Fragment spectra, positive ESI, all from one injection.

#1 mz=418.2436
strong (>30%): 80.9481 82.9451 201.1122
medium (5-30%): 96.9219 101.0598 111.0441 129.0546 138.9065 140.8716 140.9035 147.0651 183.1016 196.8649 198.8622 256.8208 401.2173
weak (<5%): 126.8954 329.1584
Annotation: The ion is C20H36NO8+. A better scan would help confirm this. Some main peaks are unassigned, so the spectrum may be mixed. RT 0.6 min.

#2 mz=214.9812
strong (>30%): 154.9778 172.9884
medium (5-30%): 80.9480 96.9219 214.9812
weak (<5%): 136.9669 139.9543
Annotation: Reads as inorganic or metal-containing ion. RT 0.7 min.

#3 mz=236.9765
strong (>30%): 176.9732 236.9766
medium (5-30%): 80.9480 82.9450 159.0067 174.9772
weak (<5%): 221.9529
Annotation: Reads as inorganic or metal-containing ion. RT 0.7 min.

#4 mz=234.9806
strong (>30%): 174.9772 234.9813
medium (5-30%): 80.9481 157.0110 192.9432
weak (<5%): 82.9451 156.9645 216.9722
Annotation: Reads as inorganic or metal-containing ion. RT 0.7 min.

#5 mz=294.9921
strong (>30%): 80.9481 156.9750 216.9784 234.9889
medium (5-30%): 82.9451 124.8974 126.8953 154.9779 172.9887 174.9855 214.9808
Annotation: Reads as inorganic or metal-containing ion. RT 0.7 min.

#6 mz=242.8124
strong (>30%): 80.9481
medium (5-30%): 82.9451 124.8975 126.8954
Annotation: Reads as inorganic or metal-containing ion. RT 0.7 min.

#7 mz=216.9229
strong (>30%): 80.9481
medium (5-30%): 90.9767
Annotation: Likely salt cluster ion: C2O2ClF3Na3+. RT 0.7 min.

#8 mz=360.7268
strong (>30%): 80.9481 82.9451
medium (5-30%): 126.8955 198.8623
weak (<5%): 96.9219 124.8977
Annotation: Reads as inorganic or metal-containing ion. RT 0.8 min.

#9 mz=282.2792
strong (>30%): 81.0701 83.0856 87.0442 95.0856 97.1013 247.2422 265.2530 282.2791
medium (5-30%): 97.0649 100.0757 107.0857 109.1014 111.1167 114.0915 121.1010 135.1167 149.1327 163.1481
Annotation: The ion is C18H36NO+. Likely class: Fatty Acyls. RT 4.5 min.
Peaks: 282.2791: precursor | 265.2530: C18H33O+ | 247.2422: C18H31+ | 149.1327: C11H17+ | 135.1167: C10H15+ | 121.1010: C9H13+ | 114.0915: C6H12NO+ | 111.1167: C8H15+ | 109.1014: C8H13+ | 107.0857: C8H11+ | 100.0757: C5H10NO+ | 97.1013: C7H13+ | 97.0649: C6H9O+ | 95.0856: C7H11+ | 83.0856: C6H11+ | 81.0701: C6H9+

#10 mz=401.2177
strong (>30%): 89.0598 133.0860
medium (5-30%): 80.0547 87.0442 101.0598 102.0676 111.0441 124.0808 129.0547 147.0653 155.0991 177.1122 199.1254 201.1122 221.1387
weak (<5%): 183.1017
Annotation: Likely formula C20H32O8 ([M+H]+, ion C20H33O8+). RT 5.1 min.
Peaks: 221.1387: C10H21O5+ | 201.1122: C10H17O4+ | 183.1017: C10H15O3+ | 177.1122: C8H17O4+ | 147.0653: C6H11O4+ | 133.0860: C6H13O3+ | 129.0547: C6H9O3+ | 111.0441: C6H7O2+ | 101.0598: C5H9O2+ | 89.0598: C4H9O2+ | 87.0442: C4H7O2+

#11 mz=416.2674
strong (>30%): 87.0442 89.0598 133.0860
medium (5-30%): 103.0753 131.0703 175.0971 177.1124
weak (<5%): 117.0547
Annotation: Fragments with one fitting formula: 133.0860 C6H13O3+, 131.0703 C6H11O3+, 103.0753 C5H11O2+, 89.0598 C4H9O2+, 87.0442 C4H7O2+. Possible markers: 133.0860 (polyethylene glycol unit), 89.0598 (polyethylene glycol unit). RT 5.2 min.

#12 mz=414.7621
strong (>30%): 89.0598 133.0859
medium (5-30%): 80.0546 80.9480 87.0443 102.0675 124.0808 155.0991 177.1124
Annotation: Fragments with one fitting formula: 133.0859 C6H13O3+, 89.0598 C4H9O2+, 87.0443 C4H7O2+. Possible markers: 133.0859 (polyethylene glycol unit), 89.0598 (polyethylene glycol unit). RT 5.3 min.

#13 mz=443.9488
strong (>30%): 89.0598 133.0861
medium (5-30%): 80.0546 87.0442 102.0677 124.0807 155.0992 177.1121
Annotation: Fragments with one fitting formula: 133.0861 C6H13O3+, 89.0598 C4H9O2+, 87.0442 C4H7O2+. Possible markers: 133.0861 (polyethylene glycol unit), 89.0598 (polyethylene glycol unit). RT 6.1 min.

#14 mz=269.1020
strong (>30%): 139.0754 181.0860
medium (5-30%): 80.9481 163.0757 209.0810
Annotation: Likely formula C13H16O6 ([M+H]+, ion C13H17O6+). RT 6.2 min.
Peaks: 209.0810: C11H13O4+ | 181.0860: C10H13O3+ | 163.0757: C10H11O2+ | 139.0754: C8H11O2+

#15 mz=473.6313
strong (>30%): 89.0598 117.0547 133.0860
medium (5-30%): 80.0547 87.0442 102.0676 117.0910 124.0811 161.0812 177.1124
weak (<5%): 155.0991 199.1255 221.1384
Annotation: Fragments with one fitting formula: 161.0812 C7H13O4+, 133.0860 C6H13O3+, 117.0910 C6H13O2+, 117.0547 C5H9O3+, 89.0598 C4H9O2+, 87.0442 C4H7O2+. Possible markers: 133.0860 (polyethylene glycol unit), 89.0598 (polyethylene glycol unit). RT 6.6 min.

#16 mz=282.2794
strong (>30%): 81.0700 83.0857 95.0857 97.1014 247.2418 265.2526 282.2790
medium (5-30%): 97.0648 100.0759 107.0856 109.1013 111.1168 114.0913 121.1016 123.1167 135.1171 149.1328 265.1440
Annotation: A weak lead: FA 18:1 amide, C18H35NO, [M+H]+. RT 7.1 min.
Peaks: 282.2790: precursor | 265.2526: C18H33O+ | 247.2418: C18H31+ | 149.1328: C11H17+ | 135.1171: C10H15+ | 123.1167: C9H15+ | 121.1016: C9H13+ | 114.0913: C6H12NO+ | 111.1168: C8H15+ | 109.1013: C8H13+ | 107.0856: C8H11+ | 100.0759: C5H10NO+ | 97.1014: C7H13+ | 97.0648: C6H9O+ | 95.0857: C7H11+ | 83.0857: C6H11+ | 81.0700: C6H9+

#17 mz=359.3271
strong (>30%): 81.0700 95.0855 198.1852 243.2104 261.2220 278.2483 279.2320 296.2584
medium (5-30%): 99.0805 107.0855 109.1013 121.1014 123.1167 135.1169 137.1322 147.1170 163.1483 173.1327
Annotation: Ion formula probably C20H43N2O3+. This spectrum alone may not be enough to confirm it. RT 7.2 min.
Peaks: 296.2584: C18H34NO2+ | 278.2483: C18H32NO+ | 198.1852: C12H24NO+ | 173.1327: C13H17+ | 163.1483: C12H19+ | 147.1170: C11H15+ | 137.1322: C10H17+ | 135.1169: C10H15+ | 123.1167: C9H15+ | 121.1014: C9H13+ | 109.1013: C8H13+ | 107.0855: C8H11+ | 99.0805: C6H11O+ | 95.0855: C7H11+ | 81.0700: C6H9+

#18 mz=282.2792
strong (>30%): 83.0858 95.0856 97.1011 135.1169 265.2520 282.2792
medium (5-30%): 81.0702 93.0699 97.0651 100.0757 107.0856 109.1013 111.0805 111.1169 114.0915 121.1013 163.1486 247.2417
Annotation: A weak lead: FA 18:1 amide, C18H35NO, [M+H]+. RT 7.9 min.
Peaks: 282.2792: precursor | 265.2520: C18H33O+ | 247.2417: C18H31+ | 135.1169: C10H15+ | 121.1013: C9H13+ | 114.0915: C6H12NO+ | 111.1169: C8H15+ | 111.0805: C7H11O+ | 109.1013: C8H13+ | 107.0856: C8H11+ | 100.0757: C5H10NO+ | 97.1011: C7H13+ | 97.0651: C6H9O+ | 95.0856: C7H11+ | 93.0699: C7H9+ | 83.0858: C6H11+ | 81.0702: C6H9+

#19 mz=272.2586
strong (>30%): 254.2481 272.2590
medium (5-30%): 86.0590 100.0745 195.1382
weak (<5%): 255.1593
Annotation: Ion formula probably C16H34NO2+. This ion alone may not settle the call. RT 8.7 min.
Peaks: 272.2590: precursor | 254.2481: C16H32NO+

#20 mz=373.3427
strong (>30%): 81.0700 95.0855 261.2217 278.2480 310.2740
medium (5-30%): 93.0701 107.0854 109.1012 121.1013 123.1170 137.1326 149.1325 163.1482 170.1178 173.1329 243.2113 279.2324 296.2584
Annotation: Candidate ion formulas, none certain: C21H45N2O3+ (score 0.54, explains 83%). If C21H45N2O3+: assigned ions: 310.2740 C19H36NO2+, 296.2584 C18H34NO2+, 278.2480 C18H32NO+, 173.1329 C13H17+, 170.1178 C9H16NO2+, 163.1482 C12H19+, 149.1325 C11H17+, 137.1326 C10H17+, 123.1170 C9H15+, 121.1013 C9H13+, 109.1012 C8H13+, 107.0854 C8H11+, 95.0855 C7H11+, 93.0701 C7H9+, 81.0700 C6H9+. RT 8.9 min.

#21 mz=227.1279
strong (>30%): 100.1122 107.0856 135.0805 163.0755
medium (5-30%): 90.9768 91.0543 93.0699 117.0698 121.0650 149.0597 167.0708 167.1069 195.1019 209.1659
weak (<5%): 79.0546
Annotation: Likely formula C12H18O4 ([M+H]+, ion C12H19O4+). RT 9.0 min.
Peaks: 195.1019: C11H15O3+ | 167.1069: C10H15O2+ | 167.0708: C9H11O3+ | 163.0755: C10H11O2+ | 149.0597: C9H9O2+ | 135.0805: C9H11O+ | 121.0650: C8H9O+ | 117.0698: C9H9+ | 107.0856: C8H11+ | 93.0699: C7H9+ | 91.0543: C7H7+ | 79.0546: C6H7+

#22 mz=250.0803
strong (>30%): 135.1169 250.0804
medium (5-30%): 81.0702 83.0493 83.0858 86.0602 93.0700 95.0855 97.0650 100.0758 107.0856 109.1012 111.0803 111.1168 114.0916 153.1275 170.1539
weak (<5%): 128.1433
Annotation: Fragments with one fitting formula: 114.0916 C6H12NO+, 111.0803 C7H11O+, 100.0758 C5H10NO+, 97.0650 C6H9O+, 95.0855 C7H11+, 86.0602 C4H8NO+, 83.0493 C5H7O+. RT 9.0 min.

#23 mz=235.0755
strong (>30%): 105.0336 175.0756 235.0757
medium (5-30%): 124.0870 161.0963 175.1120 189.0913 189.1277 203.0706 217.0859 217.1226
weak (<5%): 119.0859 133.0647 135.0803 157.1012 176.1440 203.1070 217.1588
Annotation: Ion formula probably C16H11O2+. RT 9.2 min.
Peaks: 235.0757: precursor | 105.0336: C7H5O+

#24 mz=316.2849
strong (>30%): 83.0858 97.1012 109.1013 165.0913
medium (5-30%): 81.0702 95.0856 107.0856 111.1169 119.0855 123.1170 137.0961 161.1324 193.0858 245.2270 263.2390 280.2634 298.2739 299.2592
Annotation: The ion is C18H38NO3+. RT 9.3 min.
Peaks: 299.2592: C18H35O3+ | 298.2739: C18H36NO2+ | 280.2634: C18H34NO+ | 245.2270: C18H29+ | 161.1324: C12H17+ | 137.0961: C9H13O+ | 123.1170: C9H15+ | 119.0855: C9H11+ | 111.1169: C8H15+ | 109.1013: C8H13+ | 107.0856: C8H11+ | 97.1012: C7H13+ | 95.0856: C7H11+ | 83.0858: C6H11+ | 81.0702: C6H9+

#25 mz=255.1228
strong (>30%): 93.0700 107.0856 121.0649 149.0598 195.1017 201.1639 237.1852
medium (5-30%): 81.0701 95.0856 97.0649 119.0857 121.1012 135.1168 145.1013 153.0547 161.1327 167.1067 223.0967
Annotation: The ion is C13H19O5+. RT 9.8 min.
Peaks: 223.0967: C12H15O4+ | 195.1017: C11H15O3+ | 167.1067: C10H15O2+ | 153.0547: C8H9O3+ | 149.0598: C9H9O2+ | 145.1013: C11H13+ | 135.1168: C10H15+ | 121.1012: C9H13+ | 121.0649: C8H9O+ | 119.0857: C9H11+ | 107.0856: C8H11+ | 97.0649: C6H9O+ | 95.0856: C7H11+ | 93.0700: C7H9+ | 81.0701: C6H9+

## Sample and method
Source given for the study: environmental samples
Instrument: Q Exactive
Study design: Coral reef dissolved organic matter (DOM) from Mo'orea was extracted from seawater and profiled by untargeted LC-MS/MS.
Setting: coral reef, Mo'orea
Material: seawater DOM (PPL extract)
Method: Q Exactive LC-MS/MS, PPL extract
Title: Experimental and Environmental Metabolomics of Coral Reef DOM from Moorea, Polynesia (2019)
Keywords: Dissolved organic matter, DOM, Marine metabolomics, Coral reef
